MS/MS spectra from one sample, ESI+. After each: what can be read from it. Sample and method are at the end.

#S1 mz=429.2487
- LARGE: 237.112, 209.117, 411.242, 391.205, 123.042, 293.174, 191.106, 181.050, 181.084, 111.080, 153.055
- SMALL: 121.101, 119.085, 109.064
Likely formula C22H36O8 ([M+H]+, ion C22H37O8+). It comes off at 8.3 min.
Peak formulas, by exact mass: 293.174: C17H25O4+ (loss of C5H12O4); 237.112: C13H17O4+ (loss of C9H20O4); 209.117: C12H17O3+; 191.106: C12H15O2+; 181.050: C9H9O4+; 153.055: C8H9O3+; 121.101: C9H13+; 119.085: C9H11+; 111.080: C7H11O+; 109.064: C7H9O+

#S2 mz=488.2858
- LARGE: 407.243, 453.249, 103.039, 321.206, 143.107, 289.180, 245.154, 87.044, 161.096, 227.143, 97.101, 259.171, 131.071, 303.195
Likely formula C24H38O9 ([M+NH4]+, ion C24H42NO9+). It comes off at 8.3 min.
Peak formulas, by exact mass: 453.249: C24H37O8+ (loss of H2O + NH3); 407.243: C23H35O6+ (loss of CH7NO3); 321.206: C19H29O4+ (loss of C5H13NO5); 245.154: C16H21O2+; 227.143: C16H19O+; 161.096: C11H13O+; 143.107: C8H15O2+; 131.071: C6H11O3+; 103.039: C4H7O3+; 97.101: C7H13+; 87.044: C4H7O2+

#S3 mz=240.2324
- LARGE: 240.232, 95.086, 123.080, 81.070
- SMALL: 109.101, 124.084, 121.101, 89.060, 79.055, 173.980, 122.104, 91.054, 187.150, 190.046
Ion formula probably C15H30NO+. It comes off at 8.6 min.
Peak formulas, by exact mass: 240.232: C15H30NO+ precursor; 121.101: C9H13+ (loss of C6H17NO); 109.101: C8H13+ (loss of C7H17NO); 95.086: C7H11+ (loss of C8H19NO); 91.054: C7H7+ (loss of C8H23NO); 81.070: C6H9+ (loss of C9H21NO); 79.055: C6H7+ (loss of C9H23NO)

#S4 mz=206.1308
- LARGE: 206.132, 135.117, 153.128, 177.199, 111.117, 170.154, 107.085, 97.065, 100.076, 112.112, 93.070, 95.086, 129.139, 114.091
Ion formula probably C10H21ClNO+. It comes off at 8.6 min.
Peak formulas, by exact mass: 206.132: C10H21ClNO+ precursor; 170.154: C10H20NO+ (loss of HCl); 114.091: C6H12NO+ (loss of C4H9Cl); 112.112: C7H14N+ (loss of C3H7ClO); 111.117: C8H15+ (loss of C2H6ClNO); 107.085: C8H11+ (loss of C2H10ClNO); 100.076: C5H10NO+ (loss of C5H11Cl); 97.065: C6H9O+ (loss of C4H12ClN); 95.086: C7H11+ (loss of C3H10ClNO); 93.070: C7H9+ (loss of C3H12ClNO)

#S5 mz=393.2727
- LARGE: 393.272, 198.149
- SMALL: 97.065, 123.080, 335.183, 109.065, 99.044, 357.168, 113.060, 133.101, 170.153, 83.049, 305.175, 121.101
Ion formula probably C20H38N2NaO4+. This ion alone may not settle the call. It comes off at 8.7 min.
Peak formulas, by exact mass: 393.272: C20H38N2NaO4+ precursor; 198.149: C11H20NO2+ (loss of C9H18NNaO2); 170.153: C10H20NO+; 133.101: C10H13+; 121.101: C9H13+; 113.060: C6H9O2+; 109.065: C7H9O+; 99.044: C5H7O2+; 97.065: C6H9O+; 83.049: C5H7O+

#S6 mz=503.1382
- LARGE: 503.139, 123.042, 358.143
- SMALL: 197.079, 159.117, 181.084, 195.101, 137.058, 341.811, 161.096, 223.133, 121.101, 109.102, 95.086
Small ions: 161.096 C11H13O+, 159.117 C12H15+, 121.101 C9H13+, 109.102 C8H13+, 95.086 C7H11+. No formula scored well. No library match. It comes off at 8.8 min.

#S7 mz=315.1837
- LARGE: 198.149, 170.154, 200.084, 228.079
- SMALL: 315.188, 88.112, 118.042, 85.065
Small ions: 170.154 C10H20NO+, 88.112 C5H14N+. Ranked ion formulas (unconfirmed): C15H28N2O3P+ 0.14. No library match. It comes off at 9.0 min.

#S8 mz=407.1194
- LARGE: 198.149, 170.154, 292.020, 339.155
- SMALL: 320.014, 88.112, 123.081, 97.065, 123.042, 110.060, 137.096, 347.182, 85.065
Small ions: 170.154 C10H20NO+, 88.112 C5H14N+. Ranked ion formulas (unconfirmed): C20H24ClN2O3S+ 0.11. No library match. It comes off at 9.1 min.

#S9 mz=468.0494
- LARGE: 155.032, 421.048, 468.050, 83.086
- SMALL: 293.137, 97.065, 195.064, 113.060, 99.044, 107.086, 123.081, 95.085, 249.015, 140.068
Small ions: 113.060 C6H9O2+, 99.044 C5H7O2+, 97.065 C6H9O+, 83.086 C6H11+. No formula scored well. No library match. It comes off at 9.1 min.

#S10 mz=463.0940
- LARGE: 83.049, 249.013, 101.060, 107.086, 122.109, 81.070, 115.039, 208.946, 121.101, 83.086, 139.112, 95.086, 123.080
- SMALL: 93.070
Small ions: 139.112 C9H15O+, 121.101 C9H13+, 115.039 C5H7O3+, 107.086 C8H11+, 101.060 C5H9O2+, 95.086 C7H11+, 93.070 C7H9+, 83.086 C6H11+, 83.049 C5H7O+, 81.070 C6H9+. Ranked ion formulas (unconfirmed): C18H24ClN2O8S+ 0.16. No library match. It comes off at 9.1 min.

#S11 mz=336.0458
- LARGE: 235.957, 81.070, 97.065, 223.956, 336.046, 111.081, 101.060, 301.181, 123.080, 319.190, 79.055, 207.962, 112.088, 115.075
Small ions: 115.075 C6H11O2+, 111.081 C7H11O+, 101.060 C5H9O2+, 97.065 C6H9O+, 81.070 C6H9+, 79.055 C6H7+. Ranked ion formulas (unconfirmed): C16H15ClNO3S+ 0.25. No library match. It comes off at 9.2 min.

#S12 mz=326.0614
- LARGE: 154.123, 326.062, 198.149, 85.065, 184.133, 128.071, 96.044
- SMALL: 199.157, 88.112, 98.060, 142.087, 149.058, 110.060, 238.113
Small ions: 128.071 C6H10NO2+, 110.060 C6H8NO+, 98.060 C5H8NO+, 96.044 C5H6NO+, 88.112 C5H14N+, 85.065 C5H9O+. No formula scored well. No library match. It comes off at 9.2 min.

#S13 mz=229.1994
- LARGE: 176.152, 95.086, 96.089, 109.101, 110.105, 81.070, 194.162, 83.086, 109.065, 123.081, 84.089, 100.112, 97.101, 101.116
Composition C13H26NO2+; not identified further. Class: Fatty Acyls. What was isolated is the M+1 isotope of that ion. It comes off at 9.4 min.

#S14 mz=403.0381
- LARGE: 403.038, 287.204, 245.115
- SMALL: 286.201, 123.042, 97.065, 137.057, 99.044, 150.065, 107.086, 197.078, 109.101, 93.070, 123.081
Small ions: 109.101 C8H13+, 107.086 C8H11+, 99.044 C5H7O2+, 97.065 C6H9O+, 93.070 C7H9+. No formula scored well. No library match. It comes off at 9.5 min.

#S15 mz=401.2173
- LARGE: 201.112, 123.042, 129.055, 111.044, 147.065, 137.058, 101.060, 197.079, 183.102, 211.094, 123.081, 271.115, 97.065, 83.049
Ion formula probably C20H33O8+. It comes off at 9.5 min.
Peak formulas, by exact mass: 201.112: C10H17O4+; 183.102: C10H15O3+; 147.065: C6H11O4+; 129.055: C6H9O3+; 111.044: C6H7O2+; 101.060: C5H9O2+; 97.065: C6H9O+; 83.049: C5H7O+

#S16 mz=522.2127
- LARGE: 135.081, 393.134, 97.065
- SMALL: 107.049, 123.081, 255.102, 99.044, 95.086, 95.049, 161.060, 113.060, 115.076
Ranked ion formulas (unconfirmed): C29H32NO8+ 0.84. Assuming C29H32NO8+: assigned ions: 393.134 C23H21O6+, 255.102 C16H15O3+, 161.060 C10H9O2+, 135.081 C9H11O+, 107.049 C7H7O+, 99.044 C5H7O2+, 97.065 C6H9O+, 95.086 C7H11+, 95.049 C6H7O+. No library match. It comes off at 9.7 min.

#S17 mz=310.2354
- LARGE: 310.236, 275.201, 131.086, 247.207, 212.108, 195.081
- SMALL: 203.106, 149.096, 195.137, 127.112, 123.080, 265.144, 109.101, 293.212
Ion formula probably C16H33NNaO3+. This ion alone may not settle the call. It comes off at 9.8 min.

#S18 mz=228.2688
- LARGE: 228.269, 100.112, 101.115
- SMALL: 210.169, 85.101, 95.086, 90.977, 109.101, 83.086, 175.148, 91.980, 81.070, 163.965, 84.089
Ion formula probably C15H34N+. This spectrum alone may not be enough to confirm it. It comes off at 9.9 min.

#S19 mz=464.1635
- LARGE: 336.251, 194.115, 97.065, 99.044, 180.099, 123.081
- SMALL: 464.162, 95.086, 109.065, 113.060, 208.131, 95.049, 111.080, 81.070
Small ions: 113.060 C6H9O2+, 109.065 C7H9O+, 99.044 C5H7O2+, 97.065 C6H9O+, 95.086 C7H11+. No formula scored well. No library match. It comes off at 10.0 min.

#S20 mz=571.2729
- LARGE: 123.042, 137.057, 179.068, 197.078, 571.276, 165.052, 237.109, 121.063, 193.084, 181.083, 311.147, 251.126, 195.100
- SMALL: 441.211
Likely formula C26H44O12 ([M+Na]+, ion C26H44NaO12+). It comes off at 10.2 min.
Peak formulas, by exact mass: 571.276: C26H44NaO12+ precursor; 441.211: C20H34NaO9+ (loss of C6H10O3); 311.147: C14H24NaO6+; 251.126: C12H20NaO4+; 237.109: C11H18NaO4+; 197.078: C8H14NaO4+; 195.100: C9H16NaO3+; 193.084: C9H14NaO3+; 181.083: C8H14NaO3+; 179.068: C8H12NaO3+; 165.052: C7H10NaO3+; 137.057: C6H10NaO2+; 123.042: C5H8NaO2+; 121.063: C6H10NaO+

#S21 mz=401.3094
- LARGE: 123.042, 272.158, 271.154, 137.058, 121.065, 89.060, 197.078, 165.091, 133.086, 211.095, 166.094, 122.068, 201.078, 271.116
Ion formula probably C22H42NO5+. What was isolated is the M+1 isotope of that ion. It comes off at 10.5 min.

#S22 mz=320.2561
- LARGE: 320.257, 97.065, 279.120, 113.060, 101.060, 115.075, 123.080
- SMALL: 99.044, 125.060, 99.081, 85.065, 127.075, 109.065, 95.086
Ion formula probably C18H35NNaO2+. This ion alone may not settle the call. It comes off at 10.7 min.
Peak formulas, by exact mass: 320.257: C18H35NNaO2+ precursor; 127.075: C7H11O2+ (loss of C11H24NNa); 125.060: C7H9O2+ (loss of C11H26NNa); 115.075: C6H11O2+; 113.060: C6H9O2+; 109.065: C7H9O+; 101.060: C5H9O2+; 99.081: C6H11O+; 99.044: C5H7O2+; 97.065: C6H9O+; 95.086: C7H11+; 85.065: C5H9O+

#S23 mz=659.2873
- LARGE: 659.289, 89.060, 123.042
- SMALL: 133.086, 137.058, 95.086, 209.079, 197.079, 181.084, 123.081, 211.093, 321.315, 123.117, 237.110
Tentatively CC(C)(C)c1ccc(OP2(=O)OCC3(CO2)COP(=O)(Oc2ccc(C(C)(C)C)cc2C(C)(C)C)OC3)c(C(C)(C)C)c1 (C33H50O8P2, [M+Na]+). This ion alone may not settle the call. It comes off at 11.0 min.
Peak formulas, by exact mass: 659.289: C33H50NaO8P2+ precursor; 321.315: C22H41O+; 237.110: C11H18NaO4+; 209.079: C9H14NaO4+; 197.079: C8H14NaO4+; 181.084: C8H14NaO3+; 137.058: C6H10NaO2+; 123.117: C9H15+; 123.042: C5H8NaO2+; 95.086: C7H11+

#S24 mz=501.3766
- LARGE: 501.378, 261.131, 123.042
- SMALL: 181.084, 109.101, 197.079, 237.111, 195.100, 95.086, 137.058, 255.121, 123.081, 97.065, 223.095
Small ions: 109.101 C8H13+, 97.065 C6H9O+, 95.086 C7H11+. Ranked ion formulas (unconfirmed): C26H54NaO7+ 0.16. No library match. It comes off at 11.1 min.

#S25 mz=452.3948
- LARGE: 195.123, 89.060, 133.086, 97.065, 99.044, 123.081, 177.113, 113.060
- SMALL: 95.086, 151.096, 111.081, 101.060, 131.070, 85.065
Likely formula C24H50O6 ([M+NH4]+, ion C24H54NO6+). It comes off at 11.1 min.
Peak formulas, by exact mass: 195.123: C8H19O5+; 151.096: C6H15O4+; 131.070: C6H11O3+; 113.060: C6H9O2+; 111.081: C7H11O+; 101.060: C5H9O2+; 99.044: C5H7O2+; 97.065: C6H9O+; 95.086: C7H11+; 85.065: C5H9O+

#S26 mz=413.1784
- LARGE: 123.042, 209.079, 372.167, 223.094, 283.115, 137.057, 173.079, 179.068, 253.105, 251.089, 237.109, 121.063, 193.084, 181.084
Likely formula C18H30O9 ([M+Na]+, ion C18H30NaO9+). This scan alone may not settle the call. It comes off at 11.2 min.
Peak formulas, by exact mass: 283.115: C12H20NaO6+ (loss of C6H10O3); 253.105: C11H18NaO5+ (loss of C7H12O4); 251.089: C11H16NaO5+ (loss of C7H14O4); 237.109: C11H18NaO4+ (loss of C7H12O5); 223.094: C10H16NaO4+ (loss of C8H14O5); 209.079: C9H14NaO4+; 193.084: C9H14NaO3+; 181.084: C8H14NaO3+; 179.068: C8H12NaO3+; 173.079: C6H14NaO4+; 137.057: C6H10NaO2+; 123.042: C5H8NaO2+; 121.063: C6H10NaO+

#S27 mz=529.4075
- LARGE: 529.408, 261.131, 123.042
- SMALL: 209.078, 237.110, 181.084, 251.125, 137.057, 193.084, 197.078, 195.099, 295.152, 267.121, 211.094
Ion formula probably C28H58NaO7+. This ion alone may not settle the call. It comes off at 11.3 min.
Peak formulas, by exact mass: 529.408: C28H58NaO7+ precursor; 261.131: C10H22NaO6+

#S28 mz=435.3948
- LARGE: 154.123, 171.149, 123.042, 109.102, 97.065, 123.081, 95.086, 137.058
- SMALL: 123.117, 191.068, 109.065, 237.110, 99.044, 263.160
Ion formula probably C27H51N2O2+. It comes off at 11.3 min.
Peak formulas, by exact mass: 171.149: C9H19N2O+; 154.123: C9H16NO+; 123.117: C9H15+; 109.102: C8H13+; 109.065: C7H9O+; 99.044: C5H7O2+; 97.065: C6H9O+; 95.086: C7H11+

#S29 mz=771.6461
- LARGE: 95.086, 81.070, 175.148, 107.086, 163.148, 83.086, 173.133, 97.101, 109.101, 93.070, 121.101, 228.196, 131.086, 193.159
Small ions: 173.133 C13H17+, 163.148 C12H19+, 131.086 C10H11+, 121.101 C9H13+, 109.101 C8H13+, 107.086 C8H11+, 97.101 C7H13+, 95.086 C7H11+, 93.070 C7H9+, 83.086 C6H11+, 81.070 C6H9+. No formula scored well. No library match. It comes off at 11.4 min.

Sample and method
Source given for the study: environmental samples
Acquired on: Q Exactive
Preparation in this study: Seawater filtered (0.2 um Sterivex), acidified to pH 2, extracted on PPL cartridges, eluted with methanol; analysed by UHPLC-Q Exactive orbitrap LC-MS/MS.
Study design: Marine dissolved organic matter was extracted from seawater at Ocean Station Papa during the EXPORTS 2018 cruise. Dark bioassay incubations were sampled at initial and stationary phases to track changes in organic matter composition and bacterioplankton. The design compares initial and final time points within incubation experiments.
Setting: dark incubation experiment
Material: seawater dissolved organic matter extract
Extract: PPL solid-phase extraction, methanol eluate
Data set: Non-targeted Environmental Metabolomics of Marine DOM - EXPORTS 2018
